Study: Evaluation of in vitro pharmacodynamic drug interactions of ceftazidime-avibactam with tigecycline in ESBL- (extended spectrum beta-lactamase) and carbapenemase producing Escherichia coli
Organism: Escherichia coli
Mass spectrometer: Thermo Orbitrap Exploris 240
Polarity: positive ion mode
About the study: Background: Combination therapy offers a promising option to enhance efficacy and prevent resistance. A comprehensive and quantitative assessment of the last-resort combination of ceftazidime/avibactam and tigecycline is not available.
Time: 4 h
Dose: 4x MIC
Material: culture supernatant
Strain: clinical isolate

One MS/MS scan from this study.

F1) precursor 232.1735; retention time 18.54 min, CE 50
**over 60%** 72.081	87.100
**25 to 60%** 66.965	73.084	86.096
[M+H]+ of C11H22N2O3; a weak lead is ValylIsoleucine, CCC(C)C(NC(=O)C(N)C(C)C)C(=O)O or something close to it. Likely class: Carboxylic acids and derivatives. The selected precursor is its M+1 isotope peak.
